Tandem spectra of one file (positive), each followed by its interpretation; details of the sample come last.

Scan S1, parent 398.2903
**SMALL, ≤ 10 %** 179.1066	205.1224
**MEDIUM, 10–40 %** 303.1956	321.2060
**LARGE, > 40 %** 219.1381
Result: Ion formula probably C22H40NO5+. This scan alone may not settle the call. Much of the strong signal is not assigned to this ion. It comes off at 597 s.

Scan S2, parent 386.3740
**SMALL, ≤ 10 %** 81.0700	83.0857	95.0855	105.0697	109.1010	173.1324	184.1697	207.1020	277.1799
**MEDIUM, 10–40 %** 142.1592 [C9H20N+]	170.1540 [C10H20NO+]	172.1697 [C10H22NO+]
**LARGE, > 40 %** 212.1646 [C12H22NO2+]	313.3215 [C19H41N2O+]	341.3166 [C20H41N2O2+]
Result: Ion formula probably C22H48N3O2+. Estimated probability 0.85. It comes off at 629 s.

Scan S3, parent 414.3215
**SMALL, ≤ 10 %** 93.0699 [C7H9+]	147.0806 [C10H11O+]	177.1123	183.1019	226.1803 [C13H24NO2+]	227.1280	247.2054	291.2318	397.2952 [C23H41O5+]
**MEDIUM, 10–40 %** 85.1013 [C6H13+]	133.0860	209.1173 [C12H17O3+]
**LARGE, > 40 %** 89.0598	121.0649 [C8H9O+]	165.0912 [C10H13O2+]	271.1542 [C14H23O5+]
Result: Likely formula C23H40O5 ([M+NH4]+, ion C23H44NO5+). Estimated probability 1.00. It comes off at 637 s.
Candidates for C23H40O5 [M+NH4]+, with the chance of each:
  30% CCCCCCC(C)(C)c1ccc(OCCOCCOCCOCCO)cc1
  70% other

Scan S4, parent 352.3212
**SMALL, ≤ 10 %** 127.1120 [C8H15O+]	133.1009 [C10H13+]	137.1326 [C10H17+]
**MEDIUM, 10–40 %** 79.0545 [C6H7+]	83.0857 [C6H11+]	85.1013 [C6H13+]	93.0699 [C7H9+]	97.1012 [C7H13+]	107.0855 [C8H11+]	121.1012 [C9H13+]	123.1168 [C9H15+]	133.0860	135.1167 [C10H15+]	149.1327 [C11H17+]	317.2838 [C22H37O+]	352.3208 [C22H42NO2+ (precursor)]
**LARGE, > 40 %** 81.0701 [C6H9+]	89.0598	95.0856 [C7H11+]	109.1012 [C8H13+]	195.1227	335.2952 [C22H39O2+]
Result: Tentatively the lipid FA 22:3 (C22H38O2, [M+NH4]+). Estimated probability 0.59. It comes off at 604 s.

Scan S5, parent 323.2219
**SMALL, ≤ 10 %** 81.0701	93.0699 [C7H9+]	95.0856 [C7H11+]	107.0856 [C8H11+]	109.0649	119.0856 [C9H11+]	133.1012	137.0962 [C9H13O+]	151.1118	153.1274 [C10H17O+]	155.1067 [C9H15O2+]	165.0911 [C10H13O2+]	173.1174 [C9H17O3+]	180.1145	273.1849	323.2216 [C19H31O4+ (precursor)]
**MEDIUM, 10–40 %** 109.1012 [C8H13+]	121.1012 [C9H13+]	149.0962 [C10H13O+]	163.1118 [C11H15O+]	181.1223 [C11H17O2+]
**LARGE, > 40 %** 291.1955 [C18H27O3+]
Result: Tentatively the lipid FA 18:4;O2 methyl ester (C19H30O4, [M+H]+). Estimated probability 0.55. It comes off at 604 s.

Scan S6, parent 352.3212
**MEDIUM, 10–40 %** 79.0545 [C6H7+]	83.0857 [C6H11+]	93.0700 [C7H9+]	97.1012 [C7H13+]	107.0854 [C8H11+]	121.1012 [C9H13+]	123.1169 [C9H15+]	133.1013 [C10H13+]	135.1168 [C10H15+]	137.1325 [C10H17+]	141.1277 [C9H17O+]	147.1170 [C11H15+]	161.1328 [C12H17+]	239.1642	299.2733 [C22H35+]	317.2109	317.2842 [C22H37O+]	352.3201 [C22H42NO2+ (precursor)]
**LARGE, > 40 %** 81.0701 [C6H9+]	95.0856 [C7H11+]	109.1013 [C8H13+]	335.2946 [C22H39O2+]
Result: Likely formula C22H38O2 ([M+NH4]+, ion C22H42NO2+). Estimated probability 0.76. It comes off at 588 s.

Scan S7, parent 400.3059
**SMALL, ≤ 10 %** 81.0701 [C6H9+]	83.0858 [C6H11+]	93.0701 [C7H9+]	95.0856 [C7H11+]	107.0856	109.1012	121.1012	161.1329 [C12H17+]	167.1431 [C11H19O+]	179.1434	184.1700 [C11H22NO+]	196.1698	224.1647 [C13H22NO2+]	226.1803 [C13H24NO2+]	291.1954	305.2120	320.2228 [C19H30NO3+]	364.2824
**MEDIUM, 10–40 %** 149.1327 [C11H17+]	166.1592 [C11H20N+]	194.1540 [C12H20NO+]
**LARGE, > 40 %** 212.1647 [C12H22NO2+]
Result: Ion formula probably C22H42NO5+. Estimated probability 0.52. It comes off at 609 s.

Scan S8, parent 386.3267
**MEDIUM, 10–40 %** 83.0857 [C6H11+]	93.0700 [C7H9+]	97.1014 [C7H13+]	107.0857 [C8H11+]	119.0857 [C9H11+]	121.1014 [C9H13+]	133.1012 [C10H13+]	135.1169 [C10H15+]	147.1170 [C11H15+]	193.1587 [C13H21O+]	226.1805 [C13H24NO2+]	258.2065 [C14H28NO3+]	319.2276	350.3058 [C22H40NO2+]	386.3259 [C22H44NO4+ (precursor)]
**LARGE, > 40 %** 81.0702 [C6H9+]	95.0856 [C7H11+]	109.1014 [C8H13+]	175.1482 [C13H19+]	223.1695	228.1962 [C13H26NO2+]	333.2789 [C22H37O2+]
Result: Ion formula probably C22H44NO4+. Estimated probability 0.75. It comes off at 592 s.

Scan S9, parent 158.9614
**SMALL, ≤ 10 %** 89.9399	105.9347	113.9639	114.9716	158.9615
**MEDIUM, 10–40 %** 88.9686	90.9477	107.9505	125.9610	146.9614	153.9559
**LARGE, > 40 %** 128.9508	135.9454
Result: Reads as inorganic or metal-containing ion. Estimated probability 0.80. It comes off at 798 s.

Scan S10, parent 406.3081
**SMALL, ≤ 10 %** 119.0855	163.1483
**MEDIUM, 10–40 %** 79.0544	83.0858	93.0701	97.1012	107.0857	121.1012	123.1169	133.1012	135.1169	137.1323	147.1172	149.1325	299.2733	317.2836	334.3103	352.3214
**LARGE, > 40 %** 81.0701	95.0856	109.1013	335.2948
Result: By mass alone: 163.1483 C12H19+, 149.1325 C11H17+, 147.1172 C11H15+, 137.1323 C10H17+, 135.1169 C10H15+, 133.1012 C10H13+, 123.1169 C9H15+, 121.1012 C9H13+, 119.0855 C9H11+, 109.1013 C8H13+, 107.0857 C8H11+, 97.1012 C7H13+, 95.0856 C7H11+, 93.0701 C7H9+, 83.0858 C6H11+, 81.0701 C6H9+, 79.0544 C6H7+. Formula candidates: C21H45NO4P+ (score 0.49, explains 91%). It comes off at 632 s.

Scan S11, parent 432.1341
**MEDIUM, 10–40 %** 81.0700 [C6H9+]	95.0492 [C6H7O+]	97.0649 [C6H9O+]	107.0493 [C7H7O+]	109.0649 [C7H9O+]	114.0914 [C6H12NO+]	135.0805 [C9H11O+]	145.1011 [C11H13+]	159.0806 [C11H11O+]	161.0961 [C11H13O+]	172.0972 [C8H14NO3+]	239.1431 [C17H19O+]	249.1275 [C18H17O+]	285.1043 [C18H18ClO+]	342.1702	378.1469 [C20H25ClNO4+]	396.1568 [C20H27ClNO5+]	414.1238 [C20H26Cl2NO4+]	432.1353 [C20H28Cl2NO5+ (precursor)]
**LARGE, > 40 %** 119.0856 [C9H11+]	267.1381 [C18H19O2+]	303.1148 [C18H20ClO2+]
Result: Ion formula probably C20H28Cl2NO5+. This scan alone may not settle the call. Estimated probability 0.79. It comes off at 574 s.

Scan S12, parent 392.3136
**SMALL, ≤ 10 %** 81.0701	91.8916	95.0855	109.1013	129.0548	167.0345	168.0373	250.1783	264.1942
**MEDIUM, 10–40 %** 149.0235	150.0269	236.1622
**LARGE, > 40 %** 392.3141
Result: The ion is C22H43NNaO3+. Another ion of the same compound would help confirm this. It comes off at 621 s.

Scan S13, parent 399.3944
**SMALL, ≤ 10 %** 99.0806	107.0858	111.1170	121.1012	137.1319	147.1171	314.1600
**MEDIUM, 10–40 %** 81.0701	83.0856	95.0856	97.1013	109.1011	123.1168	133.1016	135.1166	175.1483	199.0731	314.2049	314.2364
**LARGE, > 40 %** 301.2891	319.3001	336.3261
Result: By mass alone: 147.1171 C11H15+, 135.1166 C10H15+, 133.1016 C10H13+, 123.1168 C9H15+, 121.1012 C9H13+, 111.1170 C8H15+, 109.1011 C8H13+, 107.0858 C8H11+, 99.0806 C6H11O+, 97.1013 C7H13+, 95.0856 C7H11+, 83.0856 C6H11+, 81.0701 C6H9+. Formula candidates: C24H51N2O2+ (score 0.26, explains 68%). It comes off at 651 s.

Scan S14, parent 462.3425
**SMALL, ≤ 10 %** 86.0965
**MEDIUM, 10–40 %** 132.1020 [C6H14NO2+]
**LARGE, > 40 %** 104.1070 [C5H14NO+]	462.3427 [C24H48NO7+ (precursor)]
Result: [M+H]+ of C24H47NO7; a weak lead is LDGCC 14:0, CCCCCCCCCCCCCC(=O)OCC(O)COC(OCC[N+](C)(C)C)C(=O)[O-] or something close to it. Estimated probability 0.63. It comes off at 572 s.
Candidates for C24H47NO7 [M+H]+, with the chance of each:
  63% LDGCC 14:0, CCCCCCCCCCCCCC(=O)OCC(O)COC(OCC[N+](C)(C)C)C(=O)[O-]
  37% other

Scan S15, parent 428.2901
**SMALL, ≤ 10 %** 236.1626 [C12H23NNaO2+]	311.2948 [C20H39O2+]	319.2273	333.2428	351.2526	374.3021
**MEDIUM, 10–40 %** 250.1776 [C13H25NNaO2+]	428.2906 [C22H44ClNNaO3+ (precursor)]
**LARGE, > 40 %** 392.3138 [C22H43NNaO3+]
Result: Ion formula probably C22H44ClNNaO3+. Estimated probability 0.65. It comes off at 633 s.
Candidates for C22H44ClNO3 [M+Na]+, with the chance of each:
  8% CCCCCCCCC(O)C(Cl)CCCCCCCCCC(=O)NCCO (in silico)
  4% 2-(2-chloroethylamino)ethyl 12-hydroxyoctadecanoate, CCCCCCC(O)CCCCCCCCCCC(=O)OCCNCCCl
  88% other

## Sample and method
Source given for the study: Ocean Environmental Samples
Mass spectrometer: Q Exactive
Method: Q Exactive LC-MS
Study: 220420 PlumesBlooms EnvMetabOrbi
Accession: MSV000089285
